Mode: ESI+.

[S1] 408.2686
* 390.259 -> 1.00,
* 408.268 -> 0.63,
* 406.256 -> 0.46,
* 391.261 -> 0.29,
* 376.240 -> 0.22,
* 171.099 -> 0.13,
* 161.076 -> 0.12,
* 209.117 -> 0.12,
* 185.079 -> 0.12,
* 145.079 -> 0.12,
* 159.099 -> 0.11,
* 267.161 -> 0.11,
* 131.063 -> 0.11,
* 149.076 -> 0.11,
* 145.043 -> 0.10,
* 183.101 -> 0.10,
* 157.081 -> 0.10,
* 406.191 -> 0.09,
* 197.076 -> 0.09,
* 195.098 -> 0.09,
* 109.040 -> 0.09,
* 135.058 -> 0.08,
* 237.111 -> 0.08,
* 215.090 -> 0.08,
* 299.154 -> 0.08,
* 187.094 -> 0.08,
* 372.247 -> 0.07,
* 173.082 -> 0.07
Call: By mass alone: 109.040 C5H5N2O+. Formula: undetermined. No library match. RT = 0.3 min

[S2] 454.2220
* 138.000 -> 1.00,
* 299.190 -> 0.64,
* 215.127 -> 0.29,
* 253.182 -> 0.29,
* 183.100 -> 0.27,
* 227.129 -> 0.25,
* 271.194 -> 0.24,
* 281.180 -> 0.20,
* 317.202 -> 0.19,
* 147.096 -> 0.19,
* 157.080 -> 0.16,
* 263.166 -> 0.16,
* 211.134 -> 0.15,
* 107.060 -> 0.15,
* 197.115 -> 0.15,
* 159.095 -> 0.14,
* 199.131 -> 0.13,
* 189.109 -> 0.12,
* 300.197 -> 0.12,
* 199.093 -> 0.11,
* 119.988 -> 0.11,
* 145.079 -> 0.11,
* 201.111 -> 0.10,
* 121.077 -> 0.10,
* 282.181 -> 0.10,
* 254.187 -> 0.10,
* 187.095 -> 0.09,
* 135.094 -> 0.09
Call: By mass alone: 107.060 C6H7N2+. Formula: undetermined. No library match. RT = 0.4 min

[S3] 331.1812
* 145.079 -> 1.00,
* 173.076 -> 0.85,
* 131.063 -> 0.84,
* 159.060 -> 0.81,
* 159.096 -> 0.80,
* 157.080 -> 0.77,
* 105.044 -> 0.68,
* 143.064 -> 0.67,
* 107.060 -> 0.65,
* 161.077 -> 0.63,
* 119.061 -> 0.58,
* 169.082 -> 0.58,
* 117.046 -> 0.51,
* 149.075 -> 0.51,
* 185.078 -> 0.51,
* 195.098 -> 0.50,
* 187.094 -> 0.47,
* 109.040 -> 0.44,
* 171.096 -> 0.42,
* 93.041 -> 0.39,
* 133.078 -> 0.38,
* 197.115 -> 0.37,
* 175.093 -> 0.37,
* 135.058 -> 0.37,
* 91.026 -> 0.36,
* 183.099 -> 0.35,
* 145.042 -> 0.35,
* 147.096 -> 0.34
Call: By mass alone: 109.040 C5H5N2O+, 107.060 C6H7N2+. Formula: undetermined. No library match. RT = 0.6 min

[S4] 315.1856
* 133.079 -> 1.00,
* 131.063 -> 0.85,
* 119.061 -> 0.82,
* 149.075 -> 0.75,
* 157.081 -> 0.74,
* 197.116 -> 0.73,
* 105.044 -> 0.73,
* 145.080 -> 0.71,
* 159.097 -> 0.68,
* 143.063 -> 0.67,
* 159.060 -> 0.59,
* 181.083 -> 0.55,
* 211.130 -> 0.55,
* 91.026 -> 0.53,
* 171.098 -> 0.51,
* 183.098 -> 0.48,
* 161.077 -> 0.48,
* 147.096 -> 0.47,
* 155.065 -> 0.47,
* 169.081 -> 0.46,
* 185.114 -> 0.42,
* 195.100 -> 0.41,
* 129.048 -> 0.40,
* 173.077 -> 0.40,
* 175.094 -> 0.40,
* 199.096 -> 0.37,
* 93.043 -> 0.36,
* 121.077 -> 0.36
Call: By mass alone: 119.061 C7H7N2+, 105.044 C6H5N2+. Formula: undetermined. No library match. RT = 1.3 min

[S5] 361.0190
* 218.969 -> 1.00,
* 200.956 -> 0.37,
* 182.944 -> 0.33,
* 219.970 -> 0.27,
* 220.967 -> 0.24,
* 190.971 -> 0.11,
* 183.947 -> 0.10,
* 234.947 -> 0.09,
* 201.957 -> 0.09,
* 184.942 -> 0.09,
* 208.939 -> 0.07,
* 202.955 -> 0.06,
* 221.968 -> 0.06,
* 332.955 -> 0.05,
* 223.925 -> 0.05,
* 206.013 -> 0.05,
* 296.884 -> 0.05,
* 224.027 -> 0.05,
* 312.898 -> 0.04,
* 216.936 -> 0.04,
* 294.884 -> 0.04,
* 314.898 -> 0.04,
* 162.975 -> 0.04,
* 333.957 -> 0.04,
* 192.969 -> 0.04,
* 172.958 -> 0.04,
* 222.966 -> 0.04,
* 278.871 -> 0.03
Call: Likely inorganic or metal-containing ion. RT = 0.2 min

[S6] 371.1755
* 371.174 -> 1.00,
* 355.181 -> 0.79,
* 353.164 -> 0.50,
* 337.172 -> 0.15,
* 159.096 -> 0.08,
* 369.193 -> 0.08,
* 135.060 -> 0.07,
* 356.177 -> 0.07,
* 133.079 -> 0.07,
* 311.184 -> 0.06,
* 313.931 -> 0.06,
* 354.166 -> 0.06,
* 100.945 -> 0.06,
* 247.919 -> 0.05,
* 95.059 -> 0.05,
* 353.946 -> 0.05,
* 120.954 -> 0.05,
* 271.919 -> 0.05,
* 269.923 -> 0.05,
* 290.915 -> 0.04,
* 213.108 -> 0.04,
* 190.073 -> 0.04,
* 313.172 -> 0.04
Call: Neutral losses: H2O to 353.164. Ranked ion formulas (unconfirmed): C24H23N2O2+ (score 0.63, explains 26%). If right, neutral C24H22N2O2, [M+H]+. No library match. RT = 0.8 min

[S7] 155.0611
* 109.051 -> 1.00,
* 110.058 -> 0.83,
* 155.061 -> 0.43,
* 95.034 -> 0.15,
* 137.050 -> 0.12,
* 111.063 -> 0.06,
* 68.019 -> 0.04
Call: Neutral losses: H2O to 137.050. Formula: undetermined. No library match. RT = 0.3 min

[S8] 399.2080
* 399.208 -> 1.00 "C26H27N2O2+ precursor",
* 339.184 -> 0.14 "C24H23N2+ loss of C2H4O2",
* 340.189 -> 0.03,
* 341.193 -> 0.01,
* 115.935 -> 0.01
Call: Best ion formula, uncertain: C26H27N2O2+. This scan alone may not settle the call. RT = 1.5 min

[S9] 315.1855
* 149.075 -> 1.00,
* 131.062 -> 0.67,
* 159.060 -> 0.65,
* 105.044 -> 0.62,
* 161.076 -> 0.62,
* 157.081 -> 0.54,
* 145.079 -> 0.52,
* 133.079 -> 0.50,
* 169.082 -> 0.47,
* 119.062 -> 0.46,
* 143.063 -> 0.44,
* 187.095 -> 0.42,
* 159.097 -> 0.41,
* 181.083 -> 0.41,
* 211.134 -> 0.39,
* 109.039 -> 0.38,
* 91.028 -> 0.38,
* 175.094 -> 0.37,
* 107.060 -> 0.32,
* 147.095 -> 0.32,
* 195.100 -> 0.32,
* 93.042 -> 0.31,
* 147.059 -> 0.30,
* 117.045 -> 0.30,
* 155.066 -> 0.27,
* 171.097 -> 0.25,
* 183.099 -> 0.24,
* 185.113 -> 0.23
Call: By mass alone: 117.045 C7H5N2+, 109.039 C5H5N2O+, 107.060 C6H7N2+. Formula: undetermined. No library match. RT = 0.4 min

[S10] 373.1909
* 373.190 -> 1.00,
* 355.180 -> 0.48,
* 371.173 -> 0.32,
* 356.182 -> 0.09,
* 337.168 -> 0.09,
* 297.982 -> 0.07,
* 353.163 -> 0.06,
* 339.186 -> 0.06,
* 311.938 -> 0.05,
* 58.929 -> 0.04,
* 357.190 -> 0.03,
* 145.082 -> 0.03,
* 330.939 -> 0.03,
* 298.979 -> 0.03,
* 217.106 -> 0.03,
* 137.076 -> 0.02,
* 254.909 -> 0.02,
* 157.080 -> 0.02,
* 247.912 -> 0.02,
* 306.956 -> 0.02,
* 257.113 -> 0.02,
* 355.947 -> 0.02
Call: Neutral losses: H2O to 355.180, 2 H2O to 337.168. Ranked ion formulas (unconfirmed): C15H35O6P2+ (score 0.51, explains 41%). If right, neutral C15H34O6P2, [M+H]+. Under C15H35O6P2+: assigned ions: 355.180 C15H33O5P2+, 337.168 C15H31O4P2+. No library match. RT = 0.8 min

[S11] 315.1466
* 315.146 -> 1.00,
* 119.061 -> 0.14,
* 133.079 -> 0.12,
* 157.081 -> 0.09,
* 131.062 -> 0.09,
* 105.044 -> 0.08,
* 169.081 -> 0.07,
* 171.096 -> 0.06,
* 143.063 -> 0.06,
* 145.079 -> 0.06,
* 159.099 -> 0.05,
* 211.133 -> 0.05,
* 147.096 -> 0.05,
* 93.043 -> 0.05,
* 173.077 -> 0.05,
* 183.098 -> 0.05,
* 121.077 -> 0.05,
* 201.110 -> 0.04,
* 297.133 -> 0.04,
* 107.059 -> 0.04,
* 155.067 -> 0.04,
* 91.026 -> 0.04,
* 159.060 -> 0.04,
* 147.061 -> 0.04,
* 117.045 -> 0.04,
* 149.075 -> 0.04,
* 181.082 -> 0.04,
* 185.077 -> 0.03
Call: By mass alone: 119.061 C7H7N2+, 117.045 C7H5N2+. Formula: undetermined. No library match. RT = 1.0 min

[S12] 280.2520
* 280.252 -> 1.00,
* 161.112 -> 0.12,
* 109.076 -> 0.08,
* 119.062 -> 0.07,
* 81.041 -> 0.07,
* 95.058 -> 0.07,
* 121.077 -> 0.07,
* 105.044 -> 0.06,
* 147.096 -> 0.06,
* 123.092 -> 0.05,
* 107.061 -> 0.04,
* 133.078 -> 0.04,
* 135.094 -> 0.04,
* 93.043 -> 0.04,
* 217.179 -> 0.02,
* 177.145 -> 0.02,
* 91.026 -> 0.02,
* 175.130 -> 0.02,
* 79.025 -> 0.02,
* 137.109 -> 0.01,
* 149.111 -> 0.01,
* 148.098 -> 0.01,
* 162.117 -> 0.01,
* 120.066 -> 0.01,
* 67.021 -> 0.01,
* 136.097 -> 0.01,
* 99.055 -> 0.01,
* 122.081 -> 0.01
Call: By mass alone: 123.092 C7H11N2+. Formula: undetermined. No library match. RT = 0.7 min

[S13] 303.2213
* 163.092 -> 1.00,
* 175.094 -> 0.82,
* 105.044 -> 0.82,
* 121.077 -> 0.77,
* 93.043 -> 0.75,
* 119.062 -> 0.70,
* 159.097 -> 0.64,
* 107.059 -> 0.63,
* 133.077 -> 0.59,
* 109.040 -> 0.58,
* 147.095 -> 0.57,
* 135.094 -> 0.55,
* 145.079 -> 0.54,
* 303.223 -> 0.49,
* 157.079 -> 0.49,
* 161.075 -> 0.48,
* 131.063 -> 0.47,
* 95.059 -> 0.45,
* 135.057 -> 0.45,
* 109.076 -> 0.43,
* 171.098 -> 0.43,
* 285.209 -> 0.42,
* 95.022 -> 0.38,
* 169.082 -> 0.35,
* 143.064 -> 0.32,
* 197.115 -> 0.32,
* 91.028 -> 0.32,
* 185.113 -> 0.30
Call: Formula: undetermined. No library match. RT = 1.9 min

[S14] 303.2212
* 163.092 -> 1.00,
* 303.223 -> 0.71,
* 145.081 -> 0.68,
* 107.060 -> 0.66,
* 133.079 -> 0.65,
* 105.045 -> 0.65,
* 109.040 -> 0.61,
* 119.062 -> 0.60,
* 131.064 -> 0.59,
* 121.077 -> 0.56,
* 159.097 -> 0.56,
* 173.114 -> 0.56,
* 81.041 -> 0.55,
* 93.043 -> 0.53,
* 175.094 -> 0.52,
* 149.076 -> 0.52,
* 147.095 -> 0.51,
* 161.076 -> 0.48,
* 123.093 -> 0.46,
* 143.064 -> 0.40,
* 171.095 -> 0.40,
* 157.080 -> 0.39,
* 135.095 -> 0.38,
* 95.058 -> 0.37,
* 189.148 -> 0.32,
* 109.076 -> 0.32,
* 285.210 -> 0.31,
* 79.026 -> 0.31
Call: Neutral losses: H2O to 285.210. Formula: undetermined. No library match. RT = 1.4 min

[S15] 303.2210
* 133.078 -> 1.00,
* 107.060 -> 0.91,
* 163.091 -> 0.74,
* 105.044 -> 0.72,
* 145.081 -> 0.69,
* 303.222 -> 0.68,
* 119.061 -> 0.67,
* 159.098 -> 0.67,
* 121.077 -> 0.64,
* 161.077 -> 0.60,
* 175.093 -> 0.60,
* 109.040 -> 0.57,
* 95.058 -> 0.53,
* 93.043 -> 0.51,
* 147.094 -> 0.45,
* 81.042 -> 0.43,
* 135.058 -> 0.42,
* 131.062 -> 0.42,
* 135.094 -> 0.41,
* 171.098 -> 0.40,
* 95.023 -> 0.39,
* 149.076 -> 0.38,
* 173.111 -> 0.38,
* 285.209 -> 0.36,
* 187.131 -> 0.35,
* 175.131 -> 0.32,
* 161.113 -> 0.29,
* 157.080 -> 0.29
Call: Formula: undetermined. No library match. RT = 0.7 min

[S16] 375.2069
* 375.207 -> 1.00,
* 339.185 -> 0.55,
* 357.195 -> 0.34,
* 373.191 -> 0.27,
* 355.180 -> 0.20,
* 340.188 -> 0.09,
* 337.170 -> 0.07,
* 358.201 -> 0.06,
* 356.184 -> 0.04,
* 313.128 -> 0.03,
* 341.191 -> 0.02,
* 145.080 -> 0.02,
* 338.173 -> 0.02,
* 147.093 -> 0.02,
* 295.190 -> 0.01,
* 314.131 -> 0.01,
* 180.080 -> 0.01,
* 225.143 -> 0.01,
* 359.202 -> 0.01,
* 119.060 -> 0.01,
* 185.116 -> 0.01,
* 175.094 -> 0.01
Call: Neutral losses: H2O to 357.195, 2 H2O to 339.185. Ranked ion formulas (unconfirmed): C24H27N2O2+ (score 0.84, explains 55%); C16H31N4O4S+ (score 0.11, explains 63%). If right, neutral C24H26N2O2, [M+H]+. Under C24H27N2O2+: assigned ions: 357.195 C24H25N2O+, 339.185 C24H23N2+. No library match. RT = 0.9 min

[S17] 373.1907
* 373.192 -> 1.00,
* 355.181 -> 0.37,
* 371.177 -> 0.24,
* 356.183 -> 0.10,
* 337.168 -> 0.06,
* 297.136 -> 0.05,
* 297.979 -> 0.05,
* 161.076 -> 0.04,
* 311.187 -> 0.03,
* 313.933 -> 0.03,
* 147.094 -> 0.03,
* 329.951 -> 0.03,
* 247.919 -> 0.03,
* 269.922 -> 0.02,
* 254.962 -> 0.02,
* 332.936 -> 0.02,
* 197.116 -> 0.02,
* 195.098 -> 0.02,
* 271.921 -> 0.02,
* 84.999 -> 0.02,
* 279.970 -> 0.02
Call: Neutral losses: 2 H2O to 337.168. Ranked ion formulas (unconfirmed): C24H25N2O2+ (score 0.60, explains 29%). If right, neutral C24H24N2O2, [M+H]+. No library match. RT = 2.0 min

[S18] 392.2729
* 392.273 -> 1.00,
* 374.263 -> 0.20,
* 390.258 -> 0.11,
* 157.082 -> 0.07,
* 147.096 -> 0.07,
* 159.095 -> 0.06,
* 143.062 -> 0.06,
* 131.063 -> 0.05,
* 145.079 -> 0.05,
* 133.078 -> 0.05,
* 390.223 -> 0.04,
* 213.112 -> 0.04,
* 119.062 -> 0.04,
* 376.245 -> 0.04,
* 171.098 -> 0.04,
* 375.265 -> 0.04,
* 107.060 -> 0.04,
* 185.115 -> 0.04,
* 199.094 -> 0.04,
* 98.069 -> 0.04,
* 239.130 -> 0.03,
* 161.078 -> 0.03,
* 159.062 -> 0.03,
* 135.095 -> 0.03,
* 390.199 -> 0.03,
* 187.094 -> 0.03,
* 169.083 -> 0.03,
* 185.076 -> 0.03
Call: Neutral losses: H2O to 374.263. By mass alone: 107.060 C6H7N2+. Formula: undetermined. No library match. RT = 0.3 min

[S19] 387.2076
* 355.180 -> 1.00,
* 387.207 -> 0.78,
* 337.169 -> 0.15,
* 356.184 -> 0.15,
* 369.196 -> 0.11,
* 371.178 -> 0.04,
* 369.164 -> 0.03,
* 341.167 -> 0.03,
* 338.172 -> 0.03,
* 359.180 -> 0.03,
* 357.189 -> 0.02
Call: Neutral losses: H2O to 369.196, CH4O to 355.180. Ranked ion formulas (unconfirmed): C25H27N2O2+ (score 0.91, explains 51%). If right, neutral C25H26N2O2, [M+H]+. Under C25H27N2O2+: assigned ions: 369.196 C25H25N2O+, 355.180 C24H23N2O+, 337.169 C24H21N2+. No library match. RT = 1.3 min

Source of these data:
Organism: Sarcophyton glaucum
Mass spectrometer: maXis
Run details: material: soft coral tissue, dried; genotype: clade F; extract: dichloromethane-methanol (1:1); method: C18 reverse phase, ESI positive, maXis; latitude and longitude as deposited: 7.18 N, 134.36 E
Title: Sarcophyton coral samples from Palau
Repository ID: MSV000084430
